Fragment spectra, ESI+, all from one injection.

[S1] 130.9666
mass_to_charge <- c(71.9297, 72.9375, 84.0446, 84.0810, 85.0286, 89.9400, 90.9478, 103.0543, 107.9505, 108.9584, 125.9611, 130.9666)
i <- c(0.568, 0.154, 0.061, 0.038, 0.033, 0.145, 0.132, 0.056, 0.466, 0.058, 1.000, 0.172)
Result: Reads as inorganic or metal-containing ion. Estimated probability 0.80. It comes off at 282 s.

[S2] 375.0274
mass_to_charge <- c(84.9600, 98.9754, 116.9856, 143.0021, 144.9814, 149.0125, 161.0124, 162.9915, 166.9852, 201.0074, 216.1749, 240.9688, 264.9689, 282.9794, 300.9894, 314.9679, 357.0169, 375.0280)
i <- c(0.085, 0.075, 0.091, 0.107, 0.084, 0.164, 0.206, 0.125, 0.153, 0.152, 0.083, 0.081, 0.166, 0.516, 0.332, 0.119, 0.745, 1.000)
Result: Reads as metal adduct ion. Estimated probability 0.81. It comes off at 293 s.

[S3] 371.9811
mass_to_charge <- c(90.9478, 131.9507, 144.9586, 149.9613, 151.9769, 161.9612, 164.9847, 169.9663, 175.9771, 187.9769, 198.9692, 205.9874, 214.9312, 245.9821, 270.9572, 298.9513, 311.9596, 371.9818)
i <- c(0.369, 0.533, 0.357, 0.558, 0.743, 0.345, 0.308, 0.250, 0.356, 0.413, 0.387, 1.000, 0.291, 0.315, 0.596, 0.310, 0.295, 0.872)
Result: Reads as inorganic or metal-containing ion. Estimated probability 0.80. It comes off at 293 s.

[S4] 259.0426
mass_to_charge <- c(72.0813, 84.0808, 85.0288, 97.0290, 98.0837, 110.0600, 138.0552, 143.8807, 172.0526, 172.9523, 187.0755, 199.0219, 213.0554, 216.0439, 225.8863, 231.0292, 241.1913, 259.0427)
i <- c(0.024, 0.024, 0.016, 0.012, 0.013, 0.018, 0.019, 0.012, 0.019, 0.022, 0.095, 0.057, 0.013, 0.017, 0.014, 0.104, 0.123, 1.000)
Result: Losses from the precursor: C2H4O2 to 199.0219. Fragments with one fitting formula: 138.0552 C7H8NO2+, 97.0290 C5H5O2+, 85.0288 C4H5O2+. No confident formula. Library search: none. It comes off at 285 s.

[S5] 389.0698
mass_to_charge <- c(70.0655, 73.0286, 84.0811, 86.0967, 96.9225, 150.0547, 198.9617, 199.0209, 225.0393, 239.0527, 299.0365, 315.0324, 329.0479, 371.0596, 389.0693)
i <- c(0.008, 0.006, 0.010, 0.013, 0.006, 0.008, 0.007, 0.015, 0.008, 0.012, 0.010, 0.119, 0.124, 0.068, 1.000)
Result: Losses from the precursor: H2O to 371.0596, C2H4O2 to 329.0479. Fragments with one fitting formula: 86.0967 C5H12N+, 84.0811 C5H10N+, 70.0655 C4H8N+. No confident formula. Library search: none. It comes off at 283 s.

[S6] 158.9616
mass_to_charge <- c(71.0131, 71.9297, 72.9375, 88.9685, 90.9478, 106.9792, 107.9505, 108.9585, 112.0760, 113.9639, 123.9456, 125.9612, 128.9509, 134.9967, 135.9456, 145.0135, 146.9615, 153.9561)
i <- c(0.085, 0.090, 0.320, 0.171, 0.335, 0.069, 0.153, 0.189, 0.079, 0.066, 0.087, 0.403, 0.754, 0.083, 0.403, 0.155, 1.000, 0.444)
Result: Reads as inorganic or metal-containing ion. Estimated probability 0.80. It comes off at 291 s.

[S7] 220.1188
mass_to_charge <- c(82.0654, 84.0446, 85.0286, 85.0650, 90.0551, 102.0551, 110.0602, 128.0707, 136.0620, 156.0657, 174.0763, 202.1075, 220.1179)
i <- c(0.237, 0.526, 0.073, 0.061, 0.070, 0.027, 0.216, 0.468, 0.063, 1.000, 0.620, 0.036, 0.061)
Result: [M+H]+ of C9H17NO5; probably pantothenic acid, CC(C)(CO)C(O)C(=O)NCCC(=O)O or a near isomer. Estimated probability 0.71. It comes off at 298 s.
Assigned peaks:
  82.0654 C5H8N+ loss of C4H10O5
  84.0446 C4H6NO+ loss of C5H12O4
  85.0286 C4H5O2+ loss of C5H13NO3
  85.0650 C5H9O+ loss of C4H9NO4
  90.0551 C3H8NO2+ loss of C6H10O3
  110.0602 C6H8NO+ loss of C3H10O4
  128.0707 C6H10NO2+ loss of C3H8O3
  156.0657 C7H10NO3+ loss of C2H8O2
  174.0763 C7H12NO4+ loss of C2H6O
  220.1179 precursor
Chance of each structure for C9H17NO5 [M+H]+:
  pantothenic acid, CC(C)(CO)C(O)C(=O)NCCC(=O)O: 0.36
  none of these: 0.64

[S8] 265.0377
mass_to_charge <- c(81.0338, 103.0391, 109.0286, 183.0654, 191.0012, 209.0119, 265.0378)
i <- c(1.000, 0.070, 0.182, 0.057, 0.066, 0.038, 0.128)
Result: Ion formula probably C9H13O7S+. Estimated probability 0.66. It comes off at 304 s.
Assigned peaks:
  81.0338 C5H5O+ loss of C4H8O6S
  103.0391 C4H7O3+ loss of C5H6O4S
  109.0286 C6H5O2+ loss of C3H8O5S
  183.0654 C9H11O4+ loss of H2O3S
  191.0012 C6H7O5S+ loss of C3H6O2
  265.0378 precursor

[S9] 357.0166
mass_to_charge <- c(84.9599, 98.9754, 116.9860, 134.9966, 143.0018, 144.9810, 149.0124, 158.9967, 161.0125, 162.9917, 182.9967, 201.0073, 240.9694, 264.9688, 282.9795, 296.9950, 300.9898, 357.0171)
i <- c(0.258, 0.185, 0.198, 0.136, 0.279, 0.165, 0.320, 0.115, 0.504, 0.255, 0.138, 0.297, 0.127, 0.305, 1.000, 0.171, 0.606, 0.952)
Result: Losses from the precursor: C2H4O2 to 296.9950. Formula candidates: C12H15NaO7PS+, score 0.10. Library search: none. It comes off at 292 s.

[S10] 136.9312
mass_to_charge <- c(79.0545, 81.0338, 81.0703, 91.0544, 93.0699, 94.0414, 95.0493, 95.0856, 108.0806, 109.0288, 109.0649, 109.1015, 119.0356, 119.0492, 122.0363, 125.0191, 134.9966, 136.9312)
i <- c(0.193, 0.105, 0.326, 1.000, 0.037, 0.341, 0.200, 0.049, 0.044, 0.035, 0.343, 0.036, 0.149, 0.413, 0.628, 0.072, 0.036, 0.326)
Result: No confident formula. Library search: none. It comes off at 276 s.

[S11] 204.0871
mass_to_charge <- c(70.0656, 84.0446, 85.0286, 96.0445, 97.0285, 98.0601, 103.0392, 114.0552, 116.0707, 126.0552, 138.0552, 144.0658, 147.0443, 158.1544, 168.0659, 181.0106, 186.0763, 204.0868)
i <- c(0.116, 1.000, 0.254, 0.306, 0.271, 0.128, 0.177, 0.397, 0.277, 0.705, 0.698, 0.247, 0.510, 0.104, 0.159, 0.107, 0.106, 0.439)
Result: [M+H-H2O]+ of C8H15NO6; a weak lead is N-acetylglucosamine, CC(=O)NC1C(O)OC(CO)C(O)C1O or something close to it. Estimated probability 0.64. It comes off at 272 s.
Assigned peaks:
  70.0656 C4H8N+ loss of C4H6O5
  84.0446 C4H6NO+ loss of C4H8O4
  85.0286 C4H5O2+ loss of C4H9NO3
  96.0445 C5H6NO+ loss of C3H8O4
  97.0285 C5H5O2+ loss of C3H9NO3
  98.0601 C5H8NO+ loss of C3H6O4
  103.0392 C4H7O3+ loss of C4H7NO2
  114.0552 C5H8NO2+ loss of C3H6O3
  116.0707 C5H10NO2+ loss of C3H4O3
  126.0552 C6H8NO2+ loss of C2H6O3
  138.0552 C7H8NO2+ loss of CH6O3
  144.0658 C6H10NO3+ loss of C2H4O2
  168.0659 C8H10NO3+ loss of 2 H2O
  186.0763 C8H12NO4+ loss of H2O
  204.0868 precursor

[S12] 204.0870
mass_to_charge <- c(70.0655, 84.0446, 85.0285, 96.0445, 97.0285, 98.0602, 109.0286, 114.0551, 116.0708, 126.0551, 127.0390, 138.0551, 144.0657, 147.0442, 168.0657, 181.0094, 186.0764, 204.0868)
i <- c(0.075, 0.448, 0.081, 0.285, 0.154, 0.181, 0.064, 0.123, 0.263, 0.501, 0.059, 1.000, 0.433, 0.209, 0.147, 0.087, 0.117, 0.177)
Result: [M+H-H2O]+ of C8H15NO6; probably N-acetylglucosamine, CC(=O)NC1C(O)OC(CO)C(O)C1O or a near isomer. Likely class: Organooxygen compounds. Estimated probability 0.75. It comes off at 281 s.
Assigned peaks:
  70.0655 C4H8N+ loss of C4H6O5
  84.0446 C4H6NO+ loss of C4H8O4
  85.0285 C4H5O2+ loss of C4H9NO3
  96.0445 C5H6NO+ loss of C3H8O4
  97.0285 C5H5O2+ loss of C3H9NO3
  98.0602 C5H8NO+ loss of C3H6O4
  109.0286 C6H5O2+ loss of C2H9NO3
  114.0551 C5H8NO2+ loss of C3H6O3
  116.0708 C5H10NO2+ loss of C3H4O3
  126.0551 C6H8NO2+ loss of C2H6O3
  127.0390 C6H7O3+ loss of C2H7NO2
  138.0551 C7H8NO2+ loss of CH6O3
  144.0657 C6H10NO3+ loss of C2H4O2
  168.0657 C8H10NO3+ loss of 2 H2O
  186.0764 C8H12NO4+ loss of H2O
  204.0868 precursor
Chance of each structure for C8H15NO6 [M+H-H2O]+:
  N-acetylglucosamine, CC(=O)NC1C(O)OC(CO)C(O)C1O: 0.44
  N-Acetyl-D-Mannosamine, CC(=O)NC(C=O)C(O)C(O)C(O)CO: 0.05
  none of these: 0.51

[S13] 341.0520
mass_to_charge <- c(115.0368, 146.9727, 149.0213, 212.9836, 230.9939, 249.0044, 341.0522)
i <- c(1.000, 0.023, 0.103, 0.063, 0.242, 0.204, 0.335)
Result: [M+Na]+ of C9H18O10S; probably O=S(=O)(O)CC1OC(OCC(O)CO)C(O)C(O)C1O or a near isomer. Estimated probability 0.71. It comes off at 301 s.
Assigned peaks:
  115.0368 C3H8NaO3+
  249.0044 C6H10NaO7S+ loss of C3H8O3
  341.0522 precursor
Chance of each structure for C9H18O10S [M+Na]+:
  O=S(=O)(O)CC1OC(OCC(O)CO)C(O)C(O)C1O: 0.71
  O=S(=O)(O)CC1OC(OC(CO)CO)C(O)C(O)C1O: 0.13
  none of these: 0.16

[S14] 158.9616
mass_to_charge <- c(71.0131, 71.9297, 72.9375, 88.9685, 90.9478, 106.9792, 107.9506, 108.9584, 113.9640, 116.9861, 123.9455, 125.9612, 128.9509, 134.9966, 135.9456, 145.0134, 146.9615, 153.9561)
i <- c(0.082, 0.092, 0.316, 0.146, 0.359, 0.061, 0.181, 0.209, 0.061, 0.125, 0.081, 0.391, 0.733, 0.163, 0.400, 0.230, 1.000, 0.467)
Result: Reads as inorganic or metal-containing ion. Estimated probability 0.80. It comes off at 273 s.

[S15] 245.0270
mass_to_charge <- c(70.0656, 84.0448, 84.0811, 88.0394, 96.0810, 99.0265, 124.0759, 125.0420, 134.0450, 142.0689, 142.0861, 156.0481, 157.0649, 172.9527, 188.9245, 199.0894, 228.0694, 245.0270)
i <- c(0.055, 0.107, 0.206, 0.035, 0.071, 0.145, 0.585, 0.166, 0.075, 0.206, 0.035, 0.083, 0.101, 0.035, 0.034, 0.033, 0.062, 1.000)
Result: No confident formula. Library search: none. It comes off at 272 s.

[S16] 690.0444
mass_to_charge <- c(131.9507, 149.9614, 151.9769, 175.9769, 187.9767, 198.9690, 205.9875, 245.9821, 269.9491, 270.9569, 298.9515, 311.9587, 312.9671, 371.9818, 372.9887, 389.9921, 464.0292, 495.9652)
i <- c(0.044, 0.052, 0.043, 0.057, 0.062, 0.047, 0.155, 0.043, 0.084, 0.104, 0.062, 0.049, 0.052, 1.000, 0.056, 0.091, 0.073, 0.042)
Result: Reads as inorganic or metal-containing ion. Estimated probability 0.80. It comes off at 297 s.

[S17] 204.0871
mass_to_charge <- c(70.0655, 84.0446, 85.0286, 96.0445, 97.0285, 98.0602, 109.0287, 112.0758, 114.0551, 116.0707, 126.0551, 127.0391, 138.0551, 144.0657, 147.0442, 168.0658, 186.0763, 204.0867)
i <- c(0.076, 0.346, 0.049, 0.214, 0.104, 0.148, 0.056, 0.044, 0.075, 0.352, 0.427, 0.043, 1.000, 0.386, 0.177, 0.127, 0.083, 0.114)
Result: [M+H-H2O]+ of C8H15NO6; probably N-acetylglucosamine, CC(=O)NC1C(O)OC(CO)C(O)C1O or a near isomer. Estimated probability 0.73. It comes off at 290 s.
Assigned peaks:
  70.0655 C4H8N+ loss of C4H6O5
  84.0446 C4H6NO+ loss of C4H8O4
  85.0286 C4H5O2+ loss of C4H9NO3
  96.0445 C5H6NO+ loss of C3H8O4
  97.0285 C5H5O2+ loss of C3H9NO3
  98.0602 C5H8NO+ loss of C3H6O4
  109.0287 C6H5O2+ loss of C2H9NO3
  112.0758 C6H10NO+ loss of C2H4O4
  114.0551 C5H8NO2+ loss of C3H6O3
  116.0707 C5H10NO2+ loss of C3H4O3
  126.0551 C6H8NO2+ loss of C2H6O3
  127.0391 C6H7O3+ loss of C2H7NO2
  138.0551 C7H8NO2+ loss of CH6O3
  144.0657 C6H10NO3+ loss of C2H4O2
  168.0658 C8H10NO3+ loss of 2 H2O
  186.0763 C8H12NO4+ loss of H2O
  204.0867 precursor
Chance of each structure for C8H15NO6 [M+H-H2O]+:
  N-acetylglucosamine, CC(=O)NC1C(O)OC(CO)C(O)C1O: 0.21
  N-Acetyl-D-Mannosamine, CC(=O)NC(C=O)C(O)C(O)C(O)CO: 0.05
  CC(=O)NC1C(O)C(O)OC(CO)C1O: 0.04
  none of these: 0.70

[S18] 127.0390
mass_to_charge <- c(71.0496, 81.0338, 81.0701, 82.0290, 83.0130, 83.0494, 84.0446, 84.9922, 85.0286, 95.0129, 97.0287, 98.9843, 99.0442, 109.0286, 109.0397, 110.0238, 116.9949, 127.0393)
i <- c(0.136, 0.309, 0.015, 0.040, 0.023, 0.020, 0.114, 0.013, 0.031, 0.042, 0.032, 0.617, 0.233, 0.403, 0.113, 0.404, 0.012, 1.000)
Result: Composition C6H7O3+; not identified further. It comes off at 305 s.

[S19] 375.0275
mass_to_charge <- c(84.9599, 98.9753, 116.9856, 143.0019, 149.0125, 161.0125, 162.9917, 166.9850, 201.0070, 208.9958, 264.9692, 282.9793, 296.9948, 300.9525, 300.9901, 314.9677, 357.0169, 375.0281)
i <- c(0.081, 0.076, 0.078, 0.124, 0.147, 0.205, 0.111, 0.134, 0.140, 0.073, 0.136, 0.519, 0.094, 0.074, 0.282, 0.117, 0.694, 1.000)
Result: Reads as metal adduct ion. Estimated probability 0.81. It comes off at 302 s.

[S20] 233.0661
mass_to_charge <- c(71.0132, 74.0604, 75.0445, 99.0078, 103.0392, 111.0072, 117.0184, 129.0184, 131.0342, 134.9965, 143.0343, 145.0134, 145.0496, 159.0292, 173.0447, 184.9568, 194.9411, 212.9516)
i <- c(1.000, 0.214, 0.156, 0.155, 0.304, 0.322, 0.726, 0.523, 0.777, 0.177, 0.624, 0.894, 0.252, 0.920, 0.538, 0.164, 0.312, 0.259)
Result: C9H13O7+; most likely C9H12O7 as [M+H]+. No structure assigned. Estimated probability 0.80. It comes off at 270 s.
Assigned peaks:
  71.0132 C3H3O2+ loss of C6H10O5
  75.0445 C3H7O2+ loss of C6H6O5
  99.0078 C4H3O3+ loss of C5H10O4
  103.0392 C4H7O3+ loss of C5H6O4
  111.0072 C5H3O3+ loss of C4H10O4
  117.0184 C4H5O4+ loss of C5H8O3
  129.0184 C5H5O4+ loss of C4H8O3
  131.0342 C5H7O4+ loss of C4H6O3
  143.0343 C6H7O4+ loss of C3H6O3
  145.0134 C5H5O5+ loss of C4H8O2
  145.0496 C6H9O4+ loss of C3H4O3
  159.0292 C6H7O5+ loss of C3H6O2
  173.0447 C7H9O5+ loss of C2H4O2

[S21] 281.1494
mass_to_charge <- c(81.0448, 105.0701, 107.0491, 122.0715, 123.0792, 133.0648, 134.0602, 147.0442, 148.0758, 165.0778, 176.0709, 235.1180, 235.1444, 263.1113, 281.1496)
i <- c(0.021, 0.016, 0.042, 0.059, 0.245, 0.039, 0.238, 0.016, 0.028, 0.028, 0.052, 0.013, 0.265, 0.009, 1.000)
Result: C14H21N2O4+; most likely C14H20N2O4 as [M+H]+. No structure assigned. Likely class: Carboxylic acids and derivatives. A better scan would help confirm this. Estimated probability 0.75. It comes off at 301 s.
Assigned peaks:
  81.0448 C4H5N2+
  105.0701 C8H9+ loss of C6H12N2O4
  107.0491 C7H7O+ loss of C7H14N2O3
  133.0648 C9H9O+ loss of C5H12N2O3
  134.0602 C8H8NO+ loss of C6H13NO3
  147.0442 C9H7O2+ loss of C5H14N2O2
  148.0758 C9H10NO+ loss of C5H11NO3
  165.0778 C9H11NO2+•
  176.0709 C10H10NO2+ loss of C4H11NO2
  235.1444 C13H19N2O2+ loss of CH2O2
  281.1496 precursor
Chance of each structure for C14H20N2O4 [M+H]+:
  CCCNCC(=O)NC(Cc1ccc(O)cc1)C(=O)O: 0.10
  CC(C)NCC(=O)NC(Cc1ccc(O)cc1)C(=O)O: 0.07
  2-(5-aminopentanoylamino)-3-(4-hydroxyphenyl)propanoic acid, NCCCCC(=O)NC(Cc1ccc(O)cc1)C(=O)O: 0.06
  none of these: 0.77

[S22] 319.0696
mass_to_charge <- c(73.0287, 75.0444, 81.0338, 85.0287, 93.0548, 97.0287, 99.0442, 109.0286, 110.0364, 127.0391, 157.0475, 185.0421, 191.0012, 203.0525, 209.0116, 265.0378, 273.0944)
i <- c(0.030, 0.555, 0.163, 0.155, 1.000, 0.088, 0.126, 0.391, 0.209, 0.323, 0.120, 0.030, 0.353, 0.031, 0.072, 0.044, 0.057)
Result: [M+H]+ of C9H18O10S; a weak lead is O=S(=O)(O)CC1OC(OCC(O)CO)C(O)C(O)C1O or something close to it. Likely class: Glycerolipids. Estimated probability 0.53. It comes off at 301 s.
Assigned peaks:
  75.0444 C3H7O2+
  81.0338 C5H5O+
  85.0287 C4H5O2+
  93.0548 C3H9O3+
  97.0287 C5H5O2+
  99.0442 C5H7O2+
  109.0286 C6H5O2+
  110.0364 C6H6O2+•
  127.0391 C6H7O3+ loss of C3H12O7S
  191.0012 C6H7O5S+ loss of C3H12O5
  209.0116 C6H9O6S+ loss of C3H10O4
  265.0378 C9H13O7S+ loss of 3 H2O
Chance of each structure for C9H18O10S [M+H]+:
  O=S(=O)(O)CC1OC(OCC(O)CO)C(O)C(O)C1O: 0.53
  O=S(=O)(O)CC1OC(OC(CO)CO)C(O)C(O)C1O: 0.14
  none of these: 0.33

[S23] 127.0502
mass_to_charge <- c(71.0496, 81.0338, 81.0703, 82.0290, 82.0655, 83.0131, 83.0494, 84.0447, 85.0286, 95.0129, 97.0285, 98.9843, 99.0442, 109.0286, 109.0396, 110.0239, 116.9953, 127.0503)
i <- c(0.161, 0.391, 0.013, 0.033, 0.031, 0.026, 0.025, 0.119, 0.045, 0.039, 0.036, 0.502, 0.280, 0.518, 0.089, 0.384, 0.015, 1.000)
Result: Composition C5H7N2O2+; not identified further. It comes off at 299 s.

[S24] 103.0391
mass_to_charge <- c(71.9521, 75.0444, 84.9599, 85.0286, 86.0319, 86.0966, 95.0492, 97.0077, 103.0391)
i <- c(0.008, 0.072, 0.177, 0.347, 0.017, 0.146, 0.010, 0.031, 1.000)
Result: Losses from the precursor: H2O to 85.0286, CO to 75.0444. Fragments with one fitting formula: 85.0286 C4H5O2+, 75.0444 C3H7O2+. No confident formula. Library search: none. It comes off at 279 s.

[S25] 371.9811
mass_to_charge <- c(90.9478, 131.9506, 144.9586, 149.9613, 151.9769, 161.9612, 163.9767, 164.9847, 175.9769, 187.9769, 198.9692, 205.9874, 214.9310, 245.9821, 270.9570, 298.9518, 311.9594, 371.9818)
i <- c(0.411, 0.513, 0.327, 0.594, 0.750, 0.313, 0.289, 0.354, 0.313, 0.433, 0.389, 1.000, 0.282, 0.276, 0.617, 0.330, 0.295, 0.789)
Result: Reads as inorganic or metal-containing ion. Estimated probability 0.80. It comes off at 302 s.

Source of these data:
Organism listed for the study: Solanum lycopersicum
Mass spectrometer: Q Exactive
Extract: methanol-water (1:1)
Material: soil
Method: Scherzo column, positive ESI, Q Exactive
Study: Tomato Endophyte Positive Mode
Keywords: Tomato, Endophyte
